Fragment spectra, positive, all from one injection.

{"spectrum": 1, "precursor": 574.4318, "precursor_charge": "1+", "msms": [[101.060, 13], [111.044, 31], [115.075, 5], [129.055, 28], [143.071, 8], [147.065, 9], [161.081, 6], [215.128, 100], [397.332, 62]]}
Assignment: Ion formula probably C31H60NO8+. The call may need more than this one scan. Retention 727 s.
Fragment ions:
  m/z 397.332 C24H45O4+
  m/z 215.128 C11H19O4+
  m/z 161.081 C7H13O4+
  m/z 147.065 C6H11O4+
  m/z 143.071 C7H11O3+
  m/z 129.055 C6H9O3+
  m/z 115.075 C6H11O2+
  m/z 111.044 C6H7O2+
  m/z 101.060 C5H9O2+

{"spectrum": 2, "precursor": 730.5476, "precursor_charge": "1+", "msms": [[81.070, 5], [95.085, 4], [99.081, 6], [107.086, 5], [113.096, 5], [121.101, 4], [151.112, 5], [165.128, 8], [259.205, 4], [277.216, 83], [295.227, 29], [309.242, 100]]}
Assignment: Ranked ion formulas (unconfirmed): C40H76NO10+ (score 0.84, explains 100%). Assuming C40H76NO10+: peaks explained: 309.242 C19H33O3+, 295.227 C18H31O3+, 277.216 C18H29O2+, 259.205 C18H27O+, 165.128 C11H17O+, 151.112 C10H15O+, 121.101 C9H13+, 113.096 C7H13O+, 107.086 C8H11+, 99.081 C6H11O+, 95.085 C7H11+, 81.070 C6H9+. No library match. Retention 720 s.

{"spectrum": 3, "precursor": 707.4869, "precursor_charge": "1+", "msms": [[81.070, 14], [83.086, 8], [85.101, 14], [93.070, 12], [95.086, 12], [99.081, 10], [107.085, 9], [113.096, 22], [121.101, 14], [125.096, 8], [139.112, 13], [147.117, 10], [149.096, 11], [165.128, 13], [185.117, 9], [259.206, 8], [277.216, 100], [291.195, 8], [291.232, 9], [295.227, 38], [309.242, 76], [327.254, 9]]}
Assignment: Ranked ion formulas (unconfirmed): C37H72O10P+ (score 0.75, explains 100%); C44H67O7+ (score 0.10, explains 100%). Top candidate: [M+H]+ of C37H71O10P. Assuming C37H72O10P+: peaks explained: 327.254 C19H35O4+, 309.242 C19H33O3+, 295.227 C18H31O3+, 291.232 C19H31O2+, 291.195 C18H27O3+, 277.216 C18H29O2+, 259.206 C18H27O+, 185.117 C10H17O3+, 165.128 C11H17O+, 149.096 C10H13O+, 147.117 C11H15+, 139.112 C9H15O+, 125.096 C8H13O+, 121.101 C9H13+, 113.096 C7H13O+, 107.085 C8H11+, 99.081 C6H11O+, 95.086 C7H11+, 93.070 C7H9+, 85.101 C6H13+, 83.086 C6H11+, 81.070 C6H9+. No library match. Retention 699 s.

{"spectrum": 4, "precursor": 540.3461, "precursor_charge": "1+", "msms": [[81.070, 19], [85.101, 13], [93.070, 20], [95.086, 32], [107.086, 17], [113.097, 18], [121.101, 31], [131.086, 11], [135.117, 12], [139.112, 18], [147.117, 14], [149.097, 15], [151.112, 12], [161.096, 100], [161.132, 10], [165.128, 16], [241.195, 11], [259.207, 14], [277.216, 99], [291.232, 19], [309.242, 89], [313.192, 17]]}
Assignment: Ranked ion formulas (unconfirmed): C29H51NO6P+ (score 0.50, explains 100%). Assuming C29H51NO6P+: main product ions: 313.192 C17H30O3P+, 309.242 C19H33O3+, 291.232 C19H31O2+, 277.216 C18H29O2+, 241.195 C18H25+, 165.128 C11H17O+, 161.132 C12H17+, 161.096 C11H13O+, 151.112 C10H15O+, 149.097 C10H13O+, 147.117 C11H15+, 139.112 C9H15O+, 135.117 C10H15+, 131.086 C10H11+, 121.101 C9H13+, 113.097 C7H13O+, 107.086 C8H11+, 95.086 C7H11+, 93.070 C7H9+, 85.101 C6H13+, 81.070 C6H9+. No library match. Retention 708 s.

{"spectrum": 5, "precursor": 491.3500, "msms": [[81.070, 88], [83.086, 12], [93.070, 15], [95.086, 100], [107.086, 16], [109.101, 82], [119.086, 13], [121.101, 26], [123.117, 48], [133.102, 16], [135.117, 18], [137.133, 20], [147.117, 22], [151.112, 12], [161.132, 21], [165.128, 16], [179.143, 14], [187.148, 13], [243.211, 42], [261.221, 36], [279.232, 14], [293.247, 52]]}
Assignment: Ranked ion formulas (unconfirmed): C26H52O6P+ (score 0.63, explains 100%); C28H47N2O5+ (score 0.15, explains 100%). Top candidate: [M+H]+ of C26H51O6P. Assuming C26H52O6P+: fragment formulas: 293.247 C19H33O2+, 279.232 C18H31O2+, 261.221 C18H29O+, 243.211 C18H27+, 187.148 C14H19+, 179.143 C12H19O+, 165.128 C11H17O+, 161.132 C12H17+, 151.112 C10H15O+, 147.117 C11H15+, 137.133 C10H17+, 135.117 C10H15+, 133.102 C10H13+, 123.117 C9H15+, 121.101 C9H13+, 119.086 C9H11+, 109.101 C8H13+, 107.086 C8H11+, 95.086 C7H11+, 93.070 C7H9+, 83.086 C6H11+, 81.070 C6H9+. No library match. Retention 689 s.

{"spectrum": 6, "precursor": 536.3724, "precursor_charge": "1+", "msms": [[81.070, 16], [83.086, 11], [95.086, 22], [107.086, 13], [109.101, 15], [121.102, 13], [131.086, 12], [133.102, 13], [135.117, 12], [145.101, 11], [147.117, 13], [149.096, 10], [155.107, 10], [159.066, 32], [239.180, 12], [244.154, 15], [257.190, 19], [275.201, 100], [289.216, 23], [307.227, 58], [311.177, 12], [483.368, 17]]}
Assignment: Ranked ion formulas (unconfirmed): C27H55NO7P+ (score 0.71, explains 96%). Top candidate: [M+H]+ of C27H54NO7P. Assuming C27H55NO7P+: assigned ions: 289.216 C19H29O2+, 275.201 C18H27O2+, 257.190 C18H25O+, 244.154 C12H22NO4+, 239.180 C18H23+, 159.066 C7H11O4+, 155.107 C9H15O2+, 149.096 C10H13O+, 147.117 C11H15+, 145.101 C11H13+, 135.117 C10H15+, 133.102 C10H13+, 131.086 C10H11+, 121.102 C9H13+, 109.101 C8H13+, 107.086 C8H11+, 95.086 C7H11+, 83.086 C6H11+, 81.070 C6H9+. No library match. Retention 704 s.

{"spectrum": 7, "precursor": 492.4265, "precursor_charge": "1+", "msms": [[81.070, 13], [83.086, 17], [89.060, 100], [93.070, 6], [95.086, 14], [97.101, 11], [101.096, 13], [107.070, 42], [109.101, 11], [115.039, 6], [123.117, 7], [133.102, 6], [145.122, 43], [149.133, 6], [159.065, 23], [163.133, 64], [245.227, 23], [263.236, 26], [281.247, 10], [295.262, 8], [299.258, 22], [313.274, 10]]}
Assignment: [M+NH4]+ of C27H54O6; a weak lead is 2-[2-[2-(2-decoxyethoxy)ethoxy]ethoxy]ethyl nonanoate, CCCCCCCCCCOCCOCCOCCOCCOC(=O)CCCCCCCC or something close to it. Retention 698 s.
Fragment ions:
  m/z 263.236 C18H31O+
  m/z 245.227 C18H29+
  m/z 163.133 C8H19O3+
  m/z 159.065 C7H11O4+
  m/z 149.133 C11H17+
  m/z 145.122 C8H17O2+
  m/z 133.102 C10H13+
  m/z 123.117 C9H15+
  m/z 115.039 C5H7O3+
  m/z 109.101 C8H13+
  m/z 107.070 C4H11O3+
  m/z 101.096 C6H13O+
  m/z 97.101 C7H13+
  m/z 95.086 C7H11+
  m/z 93.070 C7H9+
  m/z 83.086 C6H11+
  m/z 81.070 C6H9+

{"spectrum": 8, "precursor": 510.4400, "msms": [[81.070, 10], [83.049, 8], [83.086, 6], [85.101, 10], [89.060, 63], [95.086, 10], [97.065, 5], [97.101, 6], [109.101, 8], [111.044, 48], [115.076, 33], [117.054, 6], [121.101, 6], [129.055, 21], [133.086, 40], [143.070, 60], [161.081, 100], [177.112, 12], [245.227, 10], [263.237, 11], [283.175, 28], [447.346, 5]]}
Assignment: [M+NH4]+ of C27H56O7; a weak lead is CCCCCCCCCCCCCCCOCCOCCOCCOCCOCCOCCO or something close to it. Retention 691 s.
Possible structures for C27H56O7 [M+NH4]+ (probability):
  0.27 CCCCCCCCCCCCCCCOCCOCCOCCOCCOCCOCCO
  0.73 none of these
Fragment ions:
  m/z 283.175 C12H27O7+
  m/z 263.237 C18H31O+
  m/z 245.227 C18H29+
  m/z 161.081 C7H13O4+
  m/z 143.070 C7H11O3+
  m/z 129.055 C6H9O3+
  m/z 121.101 C9H13+
  m/z 117.054 C5H9O3+
  m/z 115.076 C6H11O2+
  m/z 111.044 C6H7O2+
  m/z 109.101 C8H13+
  m/z 97.101 C7H13+
  m/z 97.065 C6H9O+
  m/z 95.086 C7H11+
  m/z 85.101 C6H13+
  m/z 83.086 C6H11+
  m/z 83.049 C5H7O+
  m/z 81.070 C6H9+

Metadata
Source given for the study: environmental samples
Instrument: Q Exactive
This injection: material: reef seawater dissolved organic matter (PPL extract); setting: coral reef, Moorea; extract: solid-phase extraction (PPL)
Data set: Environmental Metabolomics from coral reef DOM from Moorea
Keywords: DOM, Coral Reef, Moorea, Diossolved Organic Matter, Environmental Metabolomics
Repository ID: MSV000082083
